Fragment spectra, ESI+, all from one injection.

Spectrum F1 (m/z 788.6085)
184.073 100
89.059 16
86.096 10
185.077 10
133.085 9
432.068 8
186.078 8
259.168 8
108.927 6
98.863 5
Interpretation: Small ions: 133.085 C6H13O3+, 89.059 C4H9O2+, 86.096 C5H12N+. Formula: undetermined. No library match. RT 15.0 min.

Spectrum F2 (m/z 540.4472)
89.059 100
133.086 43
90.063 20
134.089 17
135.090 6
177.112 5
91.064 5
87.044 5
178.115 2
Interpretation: C28H62NO8+; most likely C28H58O8 as [M+NH4]+. No structure assigned. Class: Organooxygen compounds. RT 15.0 min.
Ranked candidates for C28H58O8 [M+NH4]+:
- CCCCCCCCCCCCCCOCCOCCOCCOCCOCCOCCOCCO (26%)
- CCCCCCCCCCCCC(C)OCCOCCOCCOCCOCCOCCOCCO (in silico) (8%)
- other (66%)

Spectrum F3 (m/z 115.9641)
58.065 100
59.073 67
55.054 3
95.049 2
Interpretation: Likely nickel adduct ion: NiC2H4NO+. A better scan would help confirm this. RT 15.0 min.

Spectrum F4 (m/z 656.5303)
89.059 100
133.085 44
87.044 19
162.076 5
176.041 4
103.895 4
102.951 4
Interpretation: Peaks explained: 162.076 C6H12NO4+, 87.044 C4H7O2+. C34H74NO10+; most likely C34H70O10 as [M+NH4]+. No structure assigned. RT 15.0 min.
Ranked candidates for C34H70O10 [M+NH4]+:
- CCCCCCCCCCCCCCCCOCCOCCOCCOCCOCCOCCOCCOCCOCCO (42%)
- other (58%)

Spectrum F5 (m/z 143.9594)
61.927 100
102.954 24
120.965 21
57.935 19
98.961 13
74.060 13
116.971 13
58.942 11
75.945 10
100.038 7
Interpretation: Reads as inorganic or metal-containing ion. RT 15.1 min.

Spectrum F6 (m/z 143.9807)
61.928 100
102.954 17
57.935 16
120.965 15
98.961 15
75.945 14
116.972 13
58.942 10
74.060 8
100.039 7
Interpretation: Reads as inorganic or metal-containing ion. RT 15.1 min.

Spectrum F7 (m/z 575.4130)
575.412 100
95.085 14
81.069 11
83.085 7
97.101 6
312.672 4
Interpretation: Ion formula probably C29H60NaO9+. Another ion of the same compound would help confirm this. RT 15.2 min.

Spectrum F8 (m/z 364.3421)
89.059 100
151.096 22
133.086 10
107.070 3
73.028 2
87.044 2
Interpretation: [M+NH4]+ of C20H42O4; a weak lead is 2-[2-(2-tetradecoxyethoxy)ethoxy]ethanol, CCCCCCCCCCCCCCOCCOCCOCCO or something close to it. Class: Organooxygen compounds. RT 15.2 min.
Ranked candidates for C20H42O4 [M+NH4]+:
- 2-[2-(2-tetradecoxyethoxy)ethoxy]ethanol, CCCCCCCCCCCCCCOCCOCCOCCO (59%)
- other (41%)

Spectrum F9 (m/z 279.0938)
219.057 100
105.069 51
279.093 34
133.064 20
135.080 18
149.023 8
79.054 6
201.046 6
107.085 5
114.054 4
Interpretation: Small ions: 79.054 C6H7+. Formula: undetermined. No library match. RT 15.2 min.

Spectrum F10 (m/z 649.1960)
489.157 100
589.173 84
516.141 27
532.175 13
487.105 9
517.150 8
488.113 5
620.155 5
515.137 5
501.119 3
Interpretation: Neutral losses: C2H4O2 to 589.173. Tentative formulas, best first: C25H38NaO18+, score 0.33. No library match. RT 15.2 min.

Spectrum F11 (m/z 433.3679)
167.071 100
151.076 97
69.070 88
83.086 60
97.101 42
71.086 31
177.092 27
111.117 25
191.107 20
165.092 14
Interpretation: Small ions: 97.101 C7H13+, 83.086 C6H11+, 71.086 C5H11+, 69.070 C5H9+. Formula: undetermined. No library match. RT 15.3 min.

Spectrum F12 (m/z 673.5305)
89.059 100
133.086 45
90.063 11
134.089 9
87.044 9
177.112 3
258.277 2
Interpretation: Small ions: 133.086 C6H13O3+, 89.059 C4H9O2+, 87.044 C4H7O2+. Formula: undetermined. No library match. RT 15.4 min.

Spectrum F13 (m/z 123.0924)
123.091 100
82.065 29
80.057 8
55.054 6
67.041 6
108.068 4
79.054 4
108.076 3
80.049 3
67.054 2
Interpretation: Small ions: 82.065 C5H8N+, 80.049 C5H6N+, 79.054 C6H7+, 67.054 C5H7+, 55.054 C4H7+. Formula: undetermined. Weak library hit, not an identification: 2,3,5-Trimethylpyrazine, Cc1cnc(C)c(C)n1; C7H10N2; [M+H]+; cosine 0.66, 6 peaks. RT 15.4 min.

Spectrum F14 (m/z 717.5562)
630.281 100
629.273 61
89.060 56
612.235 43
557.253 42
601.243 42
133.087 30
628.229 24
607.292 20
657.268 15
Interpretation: Ion formula probably C36H78NO12+. What was isolated is the M+1 isotope of that ion. RT 15.6 min.

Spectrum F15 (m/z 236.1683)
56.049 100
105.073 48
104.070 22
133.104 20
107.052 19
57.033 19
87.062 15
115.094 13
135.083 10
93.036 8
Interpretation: Tentative formulas, best first: C11H26NO2S+, score 0.72. The first would be C11H25NO2S as [M+H]+. Under C11H26NO2S+: fragment formulas: 133.104 C7H17S+, 105.073 C5H13S+, 104.070 C4H10NO2+, 56.049 C3H6N+. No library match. RT 15.7 min.

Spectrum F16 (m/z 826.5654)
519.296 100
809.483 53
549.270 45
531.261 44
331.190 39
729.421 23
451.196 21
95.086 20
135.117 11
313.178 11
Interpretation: Small ions: 95.086 C7H11+. Formula: undetermined. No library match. RT 15.8 min.

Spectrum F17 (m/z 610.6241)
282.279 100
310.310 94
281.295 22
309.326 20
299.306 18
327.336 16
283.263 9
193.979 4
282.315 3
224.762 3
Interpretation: Tentative formulas, best first: C38H80N3O2+, score 0.74. The first would be C38H79N3O2 as [M+H]+. Under C38H80N3O2+: fragment formulas: 310.310 C20H40NO+, 282.279 C18H36NO+, 281.295 C18H37N2+. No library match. RT 15.9 min.

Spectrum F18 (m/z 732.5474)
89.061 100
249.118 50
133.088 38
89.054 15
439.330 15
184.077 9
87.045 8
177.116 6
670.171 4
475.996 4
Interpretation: The ion is C36H78NO13+. A better scan would help confirm this. Much of the strong signal is not assigned to this ion. RT 15.9 min.

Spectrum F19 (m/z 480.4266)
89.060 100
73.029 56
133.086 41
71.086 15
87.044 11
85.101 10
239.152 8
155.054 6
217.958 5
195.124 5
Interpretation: C26H58NO6+; most likely C26H54O6 as [M+NH4]+. No structure assigned. Class: Organooxygen compounds. A better scan would help confirm this. RT 15.9 min.
Ranked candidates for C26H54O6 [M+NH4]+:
- 2-[2-[2-[2-(2-hexadecoxyethoxy)ethoxy]ethoxy]ethoxy]ethanol, CCCCCCCCCCCCCCCCOCCOCCOCCOCCOCCO (43%)
- other (57%)

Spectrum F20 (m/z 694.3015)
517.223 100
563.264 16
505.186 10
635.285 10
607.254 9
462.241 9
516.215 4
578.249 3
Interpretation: Tentative formulas, best first: C41H44NO9+, score 0.48. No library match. RT 15.9 min.

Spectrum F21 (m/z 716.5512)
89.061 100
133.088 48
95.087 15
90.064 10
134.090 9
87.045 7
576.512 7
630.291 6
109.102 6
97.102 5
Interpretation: Ion formula probably C36H78NO12+. A better scan would help confirm this. RT 15.9 min.

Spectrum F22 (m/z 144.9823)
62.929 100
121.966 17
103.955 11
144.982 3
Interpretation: Reads as inorganic or metal-containing ion. RT 16.1 min.

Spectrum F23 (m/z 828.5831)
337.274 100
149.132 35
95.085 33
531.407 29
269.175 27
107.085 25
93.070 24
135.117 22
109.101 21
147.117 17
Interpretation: Small ions: 149.132 C11H17+, 135.117 C10H15+, 107.085 C8H11+, 95.085 C7H11+, 93.070 C7H9+. Formula: undetermined. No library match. RT 16.1 min.

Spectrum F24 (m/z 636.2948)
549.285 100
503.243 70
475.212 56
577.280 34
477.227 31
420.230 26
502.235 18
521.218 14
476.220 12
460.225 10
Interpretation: Tentative formulas, best first: C39H42NO7+, score 0.09. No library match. RT 16.1 min.

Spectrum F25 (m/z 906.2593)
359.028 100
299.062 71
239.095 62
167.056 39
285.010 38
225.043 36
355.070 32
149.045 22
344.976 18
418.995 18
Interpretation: Reads as siloxane background ion. RT 16.3 min.

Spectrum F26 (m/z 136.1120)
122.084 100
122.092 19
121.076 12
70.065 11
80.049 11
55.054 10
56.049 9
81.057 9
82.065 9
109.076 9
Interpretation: Neutral losses: C4H8 to 80.049. Ion formula probably C9H14N+. Much of the strong signal is not assigned to this ion. RT 16.3 min.

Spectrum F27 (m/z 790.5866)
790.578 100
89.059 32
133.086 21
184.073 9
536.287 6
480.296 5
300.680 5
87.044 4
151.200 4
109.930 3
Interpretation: Small ions: 133.086 C6H13O3+, 89.059 C4H9O2+, 87.044 C4H7O2+. Formula: undetermined. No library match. RT 16.3 min.

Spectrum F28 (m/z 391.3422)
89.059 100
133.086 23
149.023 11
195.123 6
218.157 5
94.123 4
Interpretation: Likely 2-[2-[2-(2-tetradecoxyethoxy)ethoxy]ethoxy]ethanol, CCCCCCCCCCCCCCOCCOCCOCCOCCO or a close isomer (C22H46O5, [M+H]+). Class: Organooxygen compounds. RT 16.3 min.
Ranked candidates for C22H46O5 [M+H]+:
- 2-[2-[2-(2-tetradecoxyethoxy)ethoxy]ethoxy]ethanol, CCCCCCCCCCCCCCOCCOCCOCCOCCO (70%)
- other (30%)

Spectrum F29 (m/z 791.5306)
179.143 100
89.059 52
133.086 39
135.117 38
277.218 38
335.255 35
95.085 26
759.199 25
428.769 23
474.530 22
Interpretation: Peaks explained: 179.143 C12H19O+, 135.117 C10H15+, 95.085 C7H11+. Ion formula probably C45H75O11+. RT 16.3 min.
Ranked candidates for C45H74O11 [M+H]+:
- oligomycin A, CCC1C=CC=CCC(C)C(O)C(C)(O)C(=O)C(C)C(O)C(C)C(=O)C(C)C(O)C(C)C=CC(=O)OC2C(C)C(CC1)OC1(CCC(C)C(CC(C)O)O1)C2C (13%)
- 21-hydroxy oligomycin C, CCC1C=CC=CCC(C)C(O)C(C)C(=O)C(C)C(O)C(C)C(=O)C(C)C(O)C(C)C=CC(=O)OC2C(C)C(CC1O)OC1(CCC(C)C(CC(C)O)O1)C2C (5%)
- other (82%)

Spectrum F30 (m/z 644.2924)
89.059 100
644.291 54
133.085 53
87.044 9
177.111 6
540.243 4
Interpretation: Tentative formulas, best first: C30H46NO14+, score 0.79. Under C30H46NO14+: peaks explained: 133.085 C6H13O3+, 89.059 C4H9O2+. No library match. RT 16.4 min.

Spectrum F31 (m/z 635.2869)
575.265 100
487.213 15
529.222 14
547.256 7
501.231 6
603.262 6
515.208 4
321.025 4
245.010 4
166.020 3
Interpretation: Neutral losses: C2H4O2 to 575.265. Fragments: 547.256 C35H35N2O4+, 529.222 C33H29N4O3+. C37H39N4O6+; most likely C37H38N4O6 as [M+H]+. No structure assigned. RT 16.4 min.

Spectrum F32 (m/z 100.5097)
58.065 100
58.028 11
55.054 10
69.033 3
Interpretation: Formula: undetermined. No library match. RT 16.6 min.

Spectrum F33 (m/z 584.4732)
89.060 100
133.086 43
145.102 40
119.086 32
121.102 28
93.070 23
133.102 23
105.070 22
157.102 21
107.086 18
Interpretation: [M+NH4]+ of C30H62O9; a weak lead is CCCCCCCCCCCCCCOCCOCCOCCOCCOCCOCCOCCOCCO or something close to it. Class: Organooxygen compounds. A better scan would help confirm this. RT 16.7 min.
Ranked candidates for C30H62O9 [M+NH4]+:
- CCCCCCCCCCCCCCOCCOCCOCCOCCOCCOCCOCCOCCO (53%)
- CCCCCCCCCCCCOCC(C)OCC(C)OCCOCCOCCOCCOCCOCCO (5%)
- other (42%)

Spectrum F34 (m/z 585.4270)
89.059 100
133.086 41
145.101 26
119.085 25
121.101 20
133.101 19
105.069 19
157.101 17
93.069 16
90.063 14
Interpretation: Small ions: 145.101 C11H13+, 133.086 C6H13O3+, 121.101 C9H13+, 119.085 C9H11+, 89.059 C4H9O2+. Formula: undetermined. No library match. RT 16.7 min.

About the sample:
Sample origin: Piper fimbriulatum
Method: Orbitrap ID-X, LC-MS/MS
Project: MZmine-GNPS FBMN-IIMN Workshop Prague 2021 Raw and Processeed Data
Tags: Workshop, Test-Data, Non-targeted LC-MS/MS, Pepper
